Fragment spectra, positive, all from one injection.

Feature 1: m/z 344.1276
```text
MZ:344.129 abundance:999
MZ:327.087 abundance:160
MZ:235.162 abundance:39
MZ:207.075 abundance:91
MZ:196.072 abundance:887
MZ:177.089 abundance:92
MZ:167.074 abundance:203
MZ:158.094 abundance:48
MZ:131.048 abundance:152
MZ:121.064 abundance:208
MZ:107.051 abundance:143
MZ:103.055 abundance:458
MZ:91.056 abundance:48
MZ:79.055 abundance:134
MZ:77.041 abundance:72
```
By mass alone: 103.055 C8H7+, 79.055 C6H7+. Retention 920 s.

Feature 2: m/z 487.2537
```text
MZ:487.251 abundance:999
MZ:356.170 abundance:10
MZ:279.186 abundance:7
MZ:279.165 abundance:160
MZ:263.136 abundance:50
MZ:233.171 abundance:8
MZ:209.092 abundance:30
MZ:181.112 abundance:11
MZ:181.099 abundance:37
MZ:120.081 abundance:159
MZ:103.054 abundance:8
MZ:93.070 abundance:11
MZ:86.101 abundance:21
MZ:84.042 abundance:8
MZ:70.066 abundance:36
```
By mass alone: 120.081 C8H10N+, 103.054 C8H7+, 93.070 C7H9+, 70.066 C4H8N+. Commonly read as 120.081 (phenylalanine immonium), 70.066 (proline immonium), though other structures fit. Retention 920 s.

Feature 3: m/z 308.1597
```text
MZ:308.160 abundance:121 ann:C15H22N3O4+ precursor
MZ:290.136 abundance:235
MZ:262.153 abundance:727
MZ:233.117 abundance:317 ann:C14H17O3+ (CH5N3O lost)
MZ:193.098 abundance:576 ann:C10H13N2O2+
MZ:165.099 abundance:999
MZ:155.103 abundance:194
MZ:149.115 abundance:169
MZ:138.088 abundance:203 ann:C3H12N3O3+
MZ:137.109 abundance:162 ann:C8H13N2+
MZ:136.061 abundance:363 ann:C4H10NO4+
MZ:122.087 abundance:76
MZ:120.087 abundance:284
MZ:71.048 abundance:117
MZ:70.071 abundance:231
MZ:68.052 abundance:114
```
Ion formula probably C15H22N3O4+. Retention 921 s.

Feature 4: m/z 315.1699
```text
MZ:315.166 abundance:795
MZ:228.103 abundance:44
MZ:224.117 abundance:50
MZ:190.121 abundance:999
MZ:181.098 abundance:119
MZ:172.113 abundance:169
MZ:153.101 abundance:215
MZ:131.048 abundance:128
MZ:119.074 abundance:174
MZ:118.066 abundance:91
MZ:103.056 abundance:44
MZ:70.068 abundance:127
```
By mass alone: 172.113 C12H14N+, 118.066 C8H8N+. Retention 921 s.

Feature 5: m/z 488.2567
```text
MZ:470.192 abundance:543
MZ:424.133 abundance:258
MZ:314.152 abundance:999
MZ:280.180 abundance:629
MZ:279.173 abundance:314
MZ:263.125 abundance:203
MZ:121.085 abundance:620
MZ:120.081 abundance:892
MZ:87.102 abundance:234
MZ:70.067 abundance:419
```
Ion formula probably C25H35N4O6+. What was isolated is the M+1 isotope of that ion. Retention 921 s.

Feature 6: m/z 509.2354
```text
MZ:509.237 abundance:999 ann:C25H34N4NaO6+ precursor
MZ:396.166 abundance:140
MZ:396.146 abundance:214 ann:C22H22NO6+
MZ:362.168 abundance:18 ann:C16H25N3NaO5+
MZ:266.103 abundance:61 ann:C13H16NO5+
MZ:249.080 abundance:118 ann:C5H14N4NaO6+
```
Likely formula C25H34N4O6 ([M+Na]+, ion C25H34N4NaO6+). Another ion of the same compound would help confirm this. Retention 921 s.

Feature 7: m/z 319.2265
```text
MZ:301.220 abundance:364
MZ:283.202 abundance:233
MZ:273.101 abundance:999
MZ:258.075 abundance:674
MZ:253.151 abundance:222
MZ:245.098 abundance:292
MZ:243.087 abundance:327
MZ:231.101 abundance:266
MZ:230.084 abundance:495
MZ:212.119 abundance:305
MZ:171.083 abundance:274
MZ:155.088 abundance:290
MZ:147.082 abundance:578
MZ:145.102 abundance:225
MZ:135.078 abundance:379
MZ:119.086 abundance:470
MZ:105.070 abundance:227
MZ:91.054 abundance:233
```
Ion formula C20H31O3+; adduct and structure open. Some main peaks are unassigned, so the spectrum may be mixed. Retention 924 s.

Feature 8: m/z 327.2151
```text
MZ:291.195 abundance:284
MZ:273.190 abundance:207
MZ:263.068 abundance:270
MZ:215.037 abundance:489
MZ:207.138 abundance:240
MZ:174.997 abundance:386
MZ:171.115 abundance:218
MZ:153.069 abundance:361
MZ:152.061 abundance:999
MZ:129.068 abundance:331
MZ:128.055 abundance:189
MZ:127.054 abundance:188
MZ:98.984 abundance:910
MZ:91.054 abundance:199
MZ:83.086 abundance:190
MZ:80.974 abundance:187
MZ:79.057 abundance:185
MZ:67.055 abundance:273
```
Ion formula probably C18H31O5+. Retention 924 s.

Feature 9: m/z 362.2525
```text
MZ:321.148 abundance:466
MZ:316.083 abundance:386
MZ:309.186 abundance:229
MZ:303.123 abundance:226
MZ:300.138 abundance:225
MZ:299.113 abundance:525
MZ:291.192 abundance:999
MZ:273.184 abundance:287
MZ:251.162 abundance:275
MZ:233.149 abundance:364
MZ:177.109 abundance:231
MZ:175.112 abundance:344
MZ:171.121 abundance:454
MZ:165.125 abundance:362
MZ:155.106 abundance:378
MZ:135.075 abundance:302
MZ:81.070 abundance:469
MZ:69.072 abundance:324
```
By mass alone: 81.070 C6H9+. Retention 924 s.

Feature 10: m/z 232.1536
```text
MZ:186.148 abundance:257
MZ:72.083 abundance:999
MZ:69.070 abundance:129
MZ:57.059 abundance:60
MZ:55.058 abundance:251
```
Ion formula C11H22NO4+; adduct and structure open. This scan alone may not settle the call. Some main peaks are unassigned, so the spectrum may be mixed. Retention 925 s.

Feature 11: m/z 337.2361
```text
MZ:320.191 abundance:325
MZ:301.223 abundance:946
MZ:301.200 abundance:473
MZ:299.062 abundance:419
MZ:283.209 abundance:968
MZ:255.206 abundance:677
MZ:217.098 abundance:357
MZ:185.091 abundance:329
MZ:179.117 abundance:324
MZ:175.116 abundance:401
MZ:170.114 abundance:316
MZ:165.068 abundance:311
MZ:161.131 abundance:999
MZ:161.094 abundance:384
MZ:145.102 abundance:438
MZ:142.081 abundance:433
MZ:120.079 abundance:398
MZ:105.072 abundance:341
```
By mass alone: 145.102 C11H13+. Retention 925 s.

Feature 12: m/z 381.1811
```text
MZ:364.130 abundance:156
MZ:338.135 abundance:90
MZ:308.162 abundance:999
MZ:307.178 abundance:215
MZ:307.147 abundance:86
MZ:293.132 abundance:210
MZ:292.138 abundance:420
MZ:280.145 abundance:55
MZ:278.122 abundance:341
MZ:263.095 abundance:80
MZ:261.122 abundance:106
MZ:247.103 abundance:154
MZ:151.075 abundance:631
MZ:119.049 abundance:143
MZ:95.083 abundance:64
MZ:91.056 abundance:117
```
Ion formula probably C22H25N2O4+. This scan alone may not settle the call. Retention 925 s.

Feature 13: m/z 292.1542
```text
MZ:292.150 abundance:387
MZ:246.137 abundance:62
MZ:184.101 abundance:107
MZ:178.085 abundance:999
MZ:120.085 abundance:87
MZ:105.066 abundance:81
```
Ion formula probably C16H22NO4+. Retention 926 s.

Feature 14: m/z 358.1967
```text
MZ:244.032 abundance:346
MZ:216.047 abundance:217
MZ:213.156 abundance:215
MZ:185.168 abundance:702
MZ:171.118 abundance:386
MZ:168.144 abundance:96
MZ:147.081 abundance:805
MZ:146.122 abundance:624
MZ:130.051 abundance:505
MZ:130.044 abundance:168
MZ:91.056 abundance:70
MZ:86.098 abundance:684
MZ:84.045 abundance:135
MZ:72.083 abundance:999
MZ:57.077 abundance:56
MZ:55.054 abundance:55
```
By mass alone: 130.051 C5H8NO3+, 86.098 C5H12N+, 84.045 C4H6NO+, 55.054 C4H7+. Commonly read as 86.098 (leucine or isoleucine immonium), though other structures fit. Retention 926 s.

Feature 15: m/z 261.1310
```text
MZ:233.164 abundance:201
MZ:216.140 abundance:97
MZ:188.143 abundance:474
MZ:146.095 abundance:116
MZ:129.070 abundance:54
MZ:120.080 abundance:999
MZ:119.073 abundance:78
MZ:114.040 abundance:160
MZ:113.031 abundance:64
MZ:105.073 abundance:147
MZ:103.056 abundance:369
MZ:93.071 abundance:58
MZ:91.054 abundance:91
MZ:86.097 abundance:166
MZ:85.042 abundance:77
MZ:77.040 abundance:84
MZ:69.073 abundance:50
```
By mass alone: 129.070 C10H9+, 91.054 C7H7+. Retention 927 s.

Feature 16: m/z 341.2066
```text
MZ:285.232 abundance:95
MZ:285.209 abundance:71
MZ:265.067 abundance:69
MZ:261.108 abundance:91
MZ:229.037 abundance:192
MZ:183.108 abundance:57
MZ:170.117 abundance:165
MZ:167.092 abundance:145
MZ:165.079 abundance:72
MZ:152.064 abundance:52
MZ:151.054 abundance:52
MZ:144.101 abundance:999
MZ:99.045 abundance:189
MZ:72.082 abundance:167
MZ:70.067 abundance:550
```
Ion formula probably C20H30NaO3+. Another ion of the same compound would help confirm this. Some main peaks are unassigned, so the spectrum may be mixed. Retention 927 s.

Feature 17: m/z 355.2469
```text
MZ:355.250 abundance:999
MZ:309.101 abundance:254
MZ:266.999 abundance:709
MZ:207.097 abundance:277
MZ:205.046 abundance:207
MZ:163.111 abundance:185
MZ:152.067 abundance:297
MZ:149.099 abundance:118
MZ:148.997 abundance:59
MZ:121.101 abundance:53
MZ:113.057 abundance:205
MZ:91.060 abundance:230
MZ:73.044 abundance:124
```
Ion formula probably C20H35O5+. Another ion of the same compound would help confirm this. Retention 927 s.

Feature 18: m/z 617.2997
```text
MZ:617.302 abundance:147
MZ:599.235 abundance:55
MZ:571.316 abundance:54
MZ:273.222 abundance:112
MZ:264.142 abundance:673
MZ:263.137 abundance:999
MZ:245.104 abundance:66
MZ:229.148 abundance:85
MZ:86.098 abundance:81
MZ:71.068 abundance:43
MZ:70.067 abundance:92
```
Likely formula C30H41N5O9 ([M+H]+, ion C30H42N5O9+). What was isolated is the M+1 isotope of that ion. Retention 929 s.

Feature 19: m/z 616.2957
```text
MZ:616.297 abundance:101 ann:C30H42N5O9+ precursor
MZ:263.139 abundance:999 ann:C14H19N2O3+
MZ:213.089 abundance:49
MZ:70.067 abundance:107
```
Likely formula C30H41N5O9 ([M+H]+, ion C30H42N5O9+). Retention 930 s.

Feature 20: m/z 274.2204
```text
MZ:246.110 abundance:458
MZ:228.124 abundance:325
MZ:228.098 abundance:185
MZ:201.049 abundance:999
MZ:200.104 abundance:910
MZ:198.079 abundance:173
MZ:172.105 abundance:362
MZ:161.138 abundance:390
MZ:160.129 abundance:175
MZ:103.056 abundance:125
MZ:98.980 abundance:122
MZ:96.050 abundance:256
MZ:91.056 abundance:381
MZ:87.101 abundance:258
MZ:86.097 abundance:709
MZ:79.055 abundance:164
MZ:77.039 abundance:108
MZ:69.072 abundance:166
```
Ion formula probably C14H29N2O3+. What was isolated is the M+1 isotope of that ion. Retention 930 s.

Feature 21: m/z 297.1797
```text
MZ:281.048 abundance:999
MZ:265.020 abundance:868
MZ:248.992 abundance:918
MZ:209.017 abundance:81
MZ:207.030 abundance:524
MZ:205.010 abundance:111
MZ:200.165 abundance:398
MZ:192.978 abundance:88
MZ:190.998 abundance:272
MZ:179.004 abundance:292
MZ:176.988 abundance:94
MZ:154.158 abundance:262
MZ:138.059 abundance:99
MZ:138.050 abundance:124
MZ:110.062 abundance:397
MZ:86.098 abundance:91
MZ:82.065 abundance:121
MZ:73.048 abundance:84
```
Reads as siloxane background ion. Retention 930 s.

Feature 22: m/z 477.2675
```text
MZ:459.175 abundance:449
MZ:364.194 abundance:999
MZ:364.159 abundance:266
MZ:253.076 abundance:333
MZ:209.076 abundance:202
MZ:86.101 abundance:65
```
Ion formula C22H38N4NaO6+; adduct and structure open. Another ion of the same compound would help confirm this. Retention 931 s.

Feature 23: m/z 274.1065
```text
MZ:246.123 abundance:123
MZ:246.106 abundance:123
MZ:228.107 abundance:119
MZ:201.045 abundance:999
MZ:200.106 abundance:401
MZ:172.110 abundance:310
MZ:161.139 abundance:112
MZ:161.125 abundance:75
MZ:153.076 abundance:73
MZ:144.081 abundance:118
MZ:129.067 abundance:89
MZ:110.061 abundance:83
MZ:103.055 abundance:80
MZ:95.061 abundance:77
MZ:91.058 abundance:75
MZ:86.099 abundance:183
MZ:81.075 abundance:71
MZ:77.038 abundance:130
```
Ion formula probably C15H16NO4+. Some main peaks are unassigned, so the spectrum may be mixed. Retention 931 s.

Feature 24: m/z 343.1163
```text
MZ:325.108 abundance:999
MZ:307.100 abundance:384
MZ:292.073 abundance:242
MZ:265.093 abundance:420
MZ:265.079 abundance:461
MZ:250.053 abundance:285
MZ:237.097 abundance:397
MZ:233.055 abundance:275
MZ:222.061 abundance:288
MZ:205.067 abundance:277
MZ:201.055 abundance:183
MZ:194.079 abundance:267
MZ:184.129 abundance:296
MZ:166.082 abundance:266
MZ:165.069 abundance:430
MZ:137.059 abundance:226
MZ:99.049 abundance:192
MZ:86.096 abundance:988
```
Losses from the precursor: H2O to 325.108. By mass alone: 86.096 C5H12N+. Commonly read as 86.096 (leucine or isoleucine immonium), though other structures fit. Retention 932 s.

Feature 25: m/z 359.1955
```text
MZ:342.170 abundance:999 ann:C20H24NO4+ (NH3 lost)
MZ:324.157 abundance:287
MZ:313.194 abundance:94
MZ:296.168 abundance:244
MZ:286.178 abundance:180
MZ:280.171 abundance:119 ann:C19H22NO+ (CH5NO3 lost)
MZ:269.042 abundance:116
MZ:260.142 abundance:200 ann:C16H20O3+•
MZ:214.079 abundance:104 ann:C17H10+•
MZ:188.069 abundance:122
MZ:182.095 abundance:72
MZ:181.095 abundance:95
MZ:180.081 abundance:582 ann:C13H10N+
MZ:170.095 abundance:116
MZ:168.087 abundance:69
MZ:168.077 abundance:195
MZ:156.082 abundance:222
MZ:144.079 abundance:245
```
Ion formula probably C20H27N2O4+. This scan alone may not settle the call. Retention 933 s.

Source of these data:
Source given for the study: vinegar
MS platform: Agilent 5977B,  TripleTOF5600
Material: commercial vinegar
Study: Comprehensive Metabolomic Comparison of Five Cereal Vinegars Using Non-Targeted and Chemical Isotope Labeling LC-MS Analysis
